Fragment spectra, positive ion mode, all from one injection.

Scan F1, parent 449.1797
218.189	33
325.144	22	C20H21O4+
353.138	18	C21H21O5+ (loss of C2H8O4)
385.165	21	C22H25O6+ (loss of CH2O2 + H2O)
399.144	18	C22H23O7+ (loss of CH6O2)
403.139	20	C21H23O8+ (loss of C2H6O)
403.172	21
413.159	20
431.170	32	C23H27O8+ (loss of H2O)
449.180	100	C23H29O9+ precursor
Call: Best ion formula, uncertain: C23H29O9+. Estimated probability 0.88. Retention 5.9 min.

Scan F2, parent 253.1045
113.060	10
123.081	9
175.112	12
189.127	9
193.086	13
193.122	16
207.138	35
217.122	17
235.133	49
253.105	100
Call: Ion C11H18NaO5+, likely [M+Na]+ of C11H18O5; structure open. Retention 5.8 min.

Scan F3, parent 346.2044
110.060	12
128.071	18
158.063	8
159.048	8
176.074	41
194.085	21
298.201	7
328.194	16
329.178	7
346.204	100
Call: Ranked ion formulas (unconfirmed): C17H32NO4S+ 0.87. Top candidate: [M+H]+ of C17H31NO4S. If C17H32NO4S+: assigned ions: 329.178 C17H29O4S+, 298.201 C16H28NO4+, 194.085 C7H16NO3S+, 176.074 C7H14NO2S+, 159.048 C7H11O2S+, 158.063 C7H12NOS+, 128.071 C6H10NO2+, 110.060 C6H8NO+. Mass differences fit NH3 to 329.178, H2O to 328.194, CH4S to 298.201. Retention 5.7 min.

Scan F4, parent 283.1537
163.075	63	C10H11O2+
167.070	50	C9H11O3+
191.070	52
205.086	74	C12H13O3+ (loss of C3H10O2)
205.122	48	C13H17O2+ (loss of C2H6O3)
223.097	68	C12H15O4+ (loss of C3H8O)
233.081	47
251.092	100
265.143	67	C15H21O4+ (loss of H2O)
283.154	69	C15H23O5+ precursor
Call: Ion C15H23O5+, likely [M+H]+ of C15H22O5; structure open. Estimated probability 0.93. Retention 5.9 min.

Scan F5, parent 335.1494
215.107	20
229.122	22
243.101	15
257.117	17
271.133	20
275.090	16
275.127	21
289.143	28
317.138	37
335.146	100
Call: No confident match or formula. Retention 5.7 min.

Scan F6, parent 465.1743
216.133	73
341.138	19	C20H21O5+
369.134	28	C21H21O6+ (loss of C2H8O4)
387.144	29	C21H23O7+ (loss of C2H6O3)
415.139	21	C22H23O8+ (loss of CH6O2)
429.154	20	C23H25O8+ (loss of 2 H2O)
447.129	18
447.166	29	C23H27O9+ (loss of H2O)
447.202	20
465.175	100	C23H29O10+ precursor
Call: Ion C23H29O10+, likely [M+H]+ of C23H28O10; structure open. Estimated probability 0.77. Retention 5.8 min.

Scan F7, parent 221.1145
119.086	5	C9H11+
133.101	6	C10H13+ (loss of CH5NaO3)
147.080	6	C10H11O+ (loss of CH7NaO2)
161.060	8
161.096	13	C11H13O+ (loss of H5NaO2)
175.112	9
193.123	4
203.107	8
216.039	5
221.115	100	C11H18NaO3+ precursor
Call: Ion C11H18NaO3+, likely [M+Na]+ of C11H18O3; structure open. Another ion of the same compound would help confirm this. Estimated probability 0.75. Retention 5.9 min.

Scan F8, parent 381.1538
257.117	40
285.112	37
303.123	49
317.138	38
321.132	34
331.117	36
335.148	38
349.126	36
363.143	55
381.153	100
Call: Mass differences fit CH2O2 + H2O to 317.138. Retention 5.8 min.

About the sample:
Species named by the depositors: Synechococcus and Environmental
MS platform: Q-Exactive HF
Preparation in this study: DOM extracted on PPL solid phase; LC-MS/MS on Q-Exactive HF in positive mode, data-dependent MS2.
Method: Q-Exactive HF, positive mode, MS2
Project: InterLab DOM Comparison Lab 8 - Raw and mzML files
